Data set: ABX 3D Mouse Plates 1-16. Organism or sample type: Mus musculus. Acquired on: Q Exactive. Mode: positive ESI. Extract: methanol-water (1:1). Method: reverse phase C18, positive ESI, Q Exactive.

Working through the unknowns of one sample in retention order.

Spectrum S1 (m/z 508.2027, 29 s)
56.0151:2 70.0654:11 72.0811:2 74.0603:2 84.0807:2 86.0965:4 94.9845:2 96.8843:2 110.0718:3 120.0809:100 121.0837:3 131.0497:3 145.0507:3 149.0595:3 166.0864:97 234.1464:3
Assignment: Low-mass fragments fit 120.0809 C8H10N+, 70.0654 C4H8N+. Possible markers: 120.0809 (phenylalanine immonium).

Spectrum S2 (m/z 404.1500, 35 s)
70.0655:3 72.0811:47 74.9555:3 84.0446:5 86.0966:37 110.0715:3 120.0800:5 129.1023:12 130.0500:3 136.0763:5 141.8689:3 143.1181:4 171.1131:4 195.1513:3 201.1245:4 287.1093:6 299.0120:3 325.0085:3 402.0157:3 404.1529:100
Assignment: Low-mass fragments fit 86.0966 C5H12N+, 84.0446 C4H6NO+, 72.0811 C4H10N+. Possible markers: 86.0966 (leucine or isoleucine immonium).

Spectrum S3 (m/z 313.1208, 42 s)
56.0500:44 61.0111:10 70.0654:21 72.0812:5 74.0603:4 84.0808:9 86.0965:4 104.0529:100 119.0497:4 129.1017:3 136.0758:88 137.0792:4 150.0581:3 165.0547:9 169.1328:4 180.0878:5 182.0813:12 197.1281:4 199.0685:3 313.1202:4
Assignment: Fragment formulas: 182.0813 C9H12NO3+, 136.0758 C8H10NO+, 104.0529 C4H10NS+, 70.0654 C4H8N+, 61.0111 C2H5S+, 56.0500 C3H6N+. Likely Methionyl-tyrosine, CSCCC(N)C(=O)NC(Cc1ccc(O)cc1)C(=O)O or a close isomer (C14H20N2O4S, [M+H]+).
Chance of each structure for C14H20N2O4S [M+H]+: Methionyl-tyrosine, CSCCC(N)C(=O)NC(Cc1ccc(O)cc1)C(=O)O: 0.74; Tyr-Met, CSCCC(NC(=O)C(N)Cc1ccc(O)cc1)C(=O)O: 0.03; none of these: 0.23

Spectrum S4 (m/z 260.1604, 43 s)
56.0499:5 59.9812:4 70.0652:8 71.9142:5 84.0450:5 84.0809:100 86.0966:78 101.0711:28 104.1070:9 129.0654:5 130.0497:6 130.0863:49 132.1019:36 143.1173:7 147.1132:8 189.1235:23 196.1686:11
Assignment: Assigned ions: 189.1235 C8H17N2O3+, 132.1019 C6H14NO2+, 130.0863 C6H12NO2+, 101.0711 C4H9N2O+, 86.0966 C5H12N+, 84.0809 C5H10N+. Ion C11H22N3O4+, likely [M+H]+ of C11H21N3O4; structure open.

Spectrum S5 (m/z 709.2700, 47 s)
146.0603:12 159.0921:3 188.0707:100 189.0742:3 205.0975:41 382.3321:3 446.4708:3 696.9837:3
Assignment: Formula candidates: C28H46N4O15P+ 0.17.

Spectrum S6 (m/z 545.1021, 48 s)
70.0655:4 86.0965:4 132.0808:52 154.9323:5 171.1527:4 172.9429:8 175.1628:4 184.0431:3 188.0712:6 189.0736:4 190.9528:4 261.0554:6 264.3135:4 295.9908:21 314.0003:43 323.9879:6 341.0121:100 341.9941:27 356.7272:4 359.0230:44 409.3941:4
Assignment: Low-mass fragments fit 132.0808 C9H10N+. Formula candidates: C14H28N4NaO13P2+ 0.24.

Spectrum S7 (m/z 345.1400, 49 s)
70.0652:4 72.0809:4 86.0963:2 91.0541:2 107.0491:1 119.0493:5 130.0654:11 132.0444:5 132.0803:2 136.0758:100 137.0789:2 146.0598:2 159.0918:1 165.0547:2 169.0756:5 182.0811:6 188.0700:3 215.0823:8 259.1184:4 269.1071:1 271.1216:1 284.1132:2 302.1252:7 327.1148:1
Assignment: Low-mass fragments fit 136.0758 C8H10NO+, 130.0654 C9H8N+. Possible markers: 136.0758 (tyrosine immonium). Formula candidates: C13H21N4O7+ 0.20.

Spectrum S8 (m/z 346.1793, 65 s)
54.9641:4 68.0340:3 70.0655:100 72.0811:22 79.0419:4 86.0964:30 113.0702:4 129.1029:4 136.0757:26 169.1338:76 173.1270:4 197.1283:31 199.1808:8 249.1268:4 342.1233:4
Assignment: Likely Pro-Val-Met, CSCCC(NC(=O)C(NC(=O)C1CCCN1)C(C)C)C(=O)O or a close isomer (C15H27N3O4S, [M+H]+).
Chance of each structure for C15H27N3O4S [M+H]+: Pro-Val-Met, CSCCC(NC(=O)C(NC(=O)C1CCCN1)C(C)C)C(=O)O: 0.71; none of these: 0.29

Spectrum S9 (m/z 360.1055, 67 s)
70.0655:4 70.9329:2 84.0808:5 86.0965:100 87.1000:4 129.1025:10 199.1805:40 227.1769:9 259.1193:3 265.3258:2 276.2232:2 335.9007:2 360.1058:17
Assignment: Low-mass fragments fit 129.1025 C6H13N2O+, 86.0965 C5H12N+. Possible markers: 86.0965 (leucine or isoleucine immonium).

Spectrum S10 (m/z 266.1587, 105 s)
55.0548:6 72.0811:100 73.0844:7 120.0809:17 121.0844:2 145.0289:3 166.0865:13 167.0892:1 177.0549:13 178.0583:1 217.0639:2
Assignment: Tentatively Valylphenylalanine, CC(C)C(N)C(=O)NC(Cc1ccccc1)C(=O)O or a related isomer (C14H20N2O3, [M+H]+). The selected precursor is its M+1 isotope peak.

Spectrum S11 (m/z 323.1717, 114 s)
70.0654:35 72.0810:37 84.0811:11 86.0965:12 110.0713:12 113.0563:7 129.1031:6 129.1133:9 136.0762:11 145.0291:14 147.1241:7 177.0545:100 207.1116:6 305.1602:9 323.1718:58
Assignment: Ion C15H23N4O4+, likely [M+H]+ of C15H22N4O4; structure open.

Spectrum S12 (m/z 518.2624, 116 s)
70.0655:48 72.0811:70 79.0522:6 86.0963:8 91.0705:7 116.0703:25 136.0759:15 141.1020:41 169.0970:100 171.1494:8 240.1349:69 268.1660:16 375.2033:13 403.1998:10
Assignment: Low-mass fragments fit 116.0703 C5H10NO2+, 72.0811 C4H10N+, 70.0655 C4H8N+. Possible markers: 70.0655 (proline immonium).

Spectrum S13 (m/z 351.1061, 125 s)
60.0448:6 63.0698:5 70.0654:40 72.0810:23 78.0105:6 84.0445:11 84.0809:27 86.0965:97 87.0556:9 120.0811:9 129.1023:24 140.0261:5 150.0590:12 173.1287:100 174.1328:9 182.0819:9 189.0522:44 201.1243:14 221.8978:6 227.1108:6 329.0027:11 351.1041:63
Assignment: Mass differences fit C6H10O5 to 189.0522. Low-mass fragments fit 173.1287 C8H17N2O2+, 86.0965 C5H12N+, 70.0654 C4H8N+. Possible markers: 86.0965 (leucine or isoleucine immonium), 70.0654 (proline immonium). Formula candidates: C11H20N4O7P+ 0.18.

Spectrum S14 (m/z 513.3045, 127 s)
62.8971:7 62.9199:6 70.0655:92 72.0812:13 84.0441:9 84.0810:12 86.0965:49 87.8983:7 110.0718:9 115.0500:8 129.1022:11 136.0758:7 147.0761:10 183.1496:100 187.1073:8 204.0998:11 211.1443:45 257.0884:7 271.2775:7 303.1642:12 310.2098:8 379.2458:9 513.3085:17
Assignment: Ion C23H41N6O7+, likely [M+H]+ of C23H40N6O7; structure open.

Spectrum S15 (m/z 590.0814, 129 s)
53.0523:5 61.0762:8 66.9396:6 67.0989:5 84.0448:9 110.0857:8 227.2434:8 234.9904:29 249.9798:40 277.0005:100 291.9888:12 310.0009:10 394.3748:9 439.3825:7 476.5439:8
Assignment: Low-mass fragments fit 84.0448 C4H6NO+, 61.0762 C2H9N2+. Formula candidates: C22H24NO16S+ 0.34.

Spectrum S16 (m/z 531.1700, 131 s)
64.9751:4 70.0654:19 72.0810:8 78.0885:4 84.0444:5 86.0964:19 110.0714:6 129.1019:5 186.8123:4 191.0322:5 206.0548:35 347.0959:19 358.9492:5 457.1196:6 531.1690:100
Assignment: Low-mass fragments fit 86.0964 C5H12N+, 72.0810 C4H10N+, 70.0654 C4H8N+. Possible markers: 86.0964 (leucine or isoleucine immonium), 70.0654 (proline immonium).

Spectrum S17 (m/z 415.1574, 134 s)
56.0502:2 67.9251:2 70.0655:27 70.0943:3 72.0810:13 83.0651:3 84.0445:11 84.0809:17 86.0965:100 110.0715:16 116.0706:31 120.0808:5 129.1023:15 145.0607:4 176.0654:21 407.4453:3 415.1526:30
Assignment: Low-mass fragments fit 116.0706 C5H10NO2+, 86.0965 C5H12N+, 70.0655 C4H8N+. Possible markers: 86.0965 (leucine or isoleucine immonium), 70.0655 (proline immonium).

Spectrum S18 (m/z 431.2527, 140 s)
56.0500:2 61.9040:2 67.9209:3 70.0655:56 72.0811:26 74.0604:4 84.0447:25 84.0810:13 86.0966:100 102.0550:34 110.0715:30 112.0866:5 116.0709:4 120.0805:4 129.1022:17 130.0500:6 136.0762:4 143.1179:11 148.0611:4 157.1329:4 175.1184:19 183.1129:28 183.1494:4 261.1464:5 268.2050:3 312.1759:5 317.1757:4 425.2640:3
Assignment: Fragments: 110.0715 C5H8N3+, 102.0550 C4H8NO2+, 86.0966 C5H12N+, 70.0655 C4H8N+. Tentatively CCC(C)C(N)C(=O)NC(C)C(=O)NC(C(=O)NC(CCC(=O)O)C(=O)O)C(C)C or a related isomer (C19H34N4O7, [M+H]+).

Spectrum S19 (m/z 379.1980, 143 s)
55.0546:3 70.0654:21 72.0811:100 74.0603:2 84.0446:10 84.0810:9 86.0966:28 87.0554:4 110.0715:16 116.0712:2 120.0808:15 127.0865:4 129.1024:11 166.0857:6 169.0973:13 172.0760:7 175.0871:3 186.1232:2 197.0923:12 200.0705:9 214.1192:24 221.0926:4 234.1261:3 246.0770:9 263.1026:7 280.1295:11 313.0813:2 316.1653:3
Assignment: Tentatively Val-Asn-Phe, CC(C)C(N)C(=O)NC(CC(N)=O)C(=O)NC(Cc1ccccc1)C(=O)O or a related isomer (C18H26N4O5, [M+H]+).
Chance of each structure for C18H26N4O5 [M+H]+: Val-Asn-Phe, CC(C)C(N)C(=O)NC(CC(N)=O)C(=O)NC(Cc1ccccc1)C(=O)O: 0.62; none of these: 0.38
